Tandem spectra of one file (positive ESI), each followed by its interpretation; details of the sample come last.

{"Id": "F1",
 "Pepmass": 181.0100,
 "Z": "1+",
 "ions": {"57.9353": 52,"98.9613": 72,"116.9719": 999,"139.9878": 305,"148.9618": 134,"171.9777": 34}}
Likely inorganic or metal-containing ion. (p = 0.80). tR 586 s.

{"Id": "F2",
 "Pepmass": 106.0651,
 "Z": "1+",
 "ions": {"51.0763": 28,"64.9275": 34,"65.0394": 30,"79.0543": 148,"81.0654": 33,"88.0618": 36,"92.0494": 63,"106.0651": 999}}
Ion C7H8N+, likely [M+H]+ of C7H7N; structure open. (p = 0.87). tR 590 s.
Ranked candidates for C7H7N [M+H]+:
4-methylidenecyclopent-2-ene-1-carbonitrile, C=C1C=CC(C#N)C1 0.11
5,6-dihydro-4H-cyclopenta[b]pyrrole, C1=CC2=C(CCC2)N=1 0.08
cyclohexa-2,4-dien-1-ylidenemethanimine, N=C=C1C=CC=CC1 0.05
hepta-2,4,6-trienenitrile, C=CC=CC=CC#N 0.04
other 0.72
Assigned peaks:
106.0651 C7H8N+ precursor
92.0494 C6H6N+
79.0543 C6H7+
65.0394 C5H5+

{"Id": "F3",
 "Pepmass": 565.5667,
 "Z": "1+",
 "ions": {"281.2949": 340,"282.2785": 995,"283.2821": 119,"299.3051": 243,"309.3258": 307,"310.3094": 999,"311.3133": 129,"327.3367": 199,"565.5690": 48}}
Likely N-[2-(hexadecanoylamino)ethyl]octadecanamide, CCCCCCCCCCCCCCCCCC(=O)NCCNC(=O)CCCCCCCCCCCCCCC or a close isomer (C36H72N2O2, [M+H]+). (p = 0.73). tR 592 s.
Ranked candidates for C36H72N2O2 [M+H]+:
N-[2-(hexadecanoylamino)ethyl]octadecanamide, CCCCCCCCCCCCCCCCCC(=O)NCCNC(=O)CCCCCCCCCCCCCCC 0.73
other 0.27
Assigned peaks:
565.5690 C36H73N2O2+ precursor
327.3367 C20H43N2O+
310.3094 C20H40NO+
309.3258 C20H41N2+
299.3051 C18H39N2O+
282.2785 C18H36NO+
281.2949 C18H37N2+

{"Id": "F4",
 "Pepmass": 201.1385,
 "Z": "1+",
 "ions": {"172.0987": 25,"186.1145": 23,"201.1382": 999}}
Ion C13H17N2+, likely [M+H]+ of C13H16N2; structure open. A better scan would help confirm this. (p = 0.84). tR 602 s.
Assigned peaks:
201.1382 C13H17N2+ precursor
186.1145 C12H14N2+•
172.0987 C11H12N2+•

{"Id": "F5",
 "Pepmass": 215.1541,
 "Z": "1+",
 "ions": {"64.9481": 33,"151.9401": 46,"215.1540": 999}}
Tentative composition C14H19N2+. A better scan would help confirm this. tR 607 s.

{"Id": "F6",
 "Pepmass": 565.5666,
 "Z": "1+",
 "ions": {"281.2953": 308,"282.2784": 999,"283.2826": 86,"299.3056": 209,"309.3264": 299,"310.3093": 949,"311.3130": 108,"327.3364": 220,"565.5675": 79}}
Likely N-[2-(hexadecanoylamino)ethyl]octadecanamide, CCCCCCCCCCCCCCCCCC(=O)NCCNC(=O)CCCCCCCCCCCCCCC or a close isomer (C36H72N2O2, [M+H]+). Class: Fatty Acyls. (p = 0.73). tR 613 s.
Ranked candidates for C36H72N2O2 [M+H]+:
N-[2-(hexadecanoylamino)ethyl]octadecanamide, CCCCCCCCCCCCCCCCCC(=O)NCCNC(=O)CCCCCCCCCCCCCCC 0.73
other 0.27
Assigned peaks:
565.5675 C36H73N2O2+ precursor
327.3364 C20H43N2O+
310.3093 C20H40NO+
309.3264 C20H41N2+
299.3056 C18H39N2O+
282.2784 C18H36NO+
281.2953 C18H37N2+

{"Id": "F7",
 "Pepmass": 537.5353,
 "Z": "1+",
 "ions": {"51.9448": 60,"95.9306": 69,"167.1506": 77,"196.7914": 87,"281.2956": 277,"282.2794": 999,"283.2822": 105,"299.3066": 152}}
[M+H]+ of C34H68N2O2; a weak lead is N-[2-(hexadecanoylamino)ethyl]hexadecanamide, CCCCCCCCCCCCCCCC(=O)NCCNC(=O)CCCCCCCCCCCCCCC or something close to it. Class: Fatty Acyls. (p = 0.67). tR 614 s.
Ranked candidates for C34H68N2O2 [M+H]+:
N-[2-(hexadecanoylamino)ethyl]hexadecanamide, CCCCCCCCCCCCCCCC(=O)NCCNC(=O)CCCCCCCCCCCCCCC 0.67
other 0.33
Assigned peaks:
299.3066 C18H39N2O+
282.2794 C18H36NO+
281.2956 C18H37N2+

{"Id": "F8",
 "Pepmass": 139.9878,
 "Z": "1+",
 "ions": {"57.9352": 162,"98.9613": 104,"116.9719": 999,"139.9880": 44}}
Likely inorganic or metal-containing ion. (p = 0.80). tR 617 s.

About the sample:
Organism or sample type: Rattus
Acquired on: Q Exactive
Preparation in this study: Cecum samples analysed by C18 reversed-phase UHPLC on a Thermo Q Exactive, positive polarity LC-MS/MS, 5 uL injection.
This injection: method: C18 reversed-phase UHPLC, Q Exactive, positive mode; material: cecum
Dataset: SEED - Rat Cecum
MassIVE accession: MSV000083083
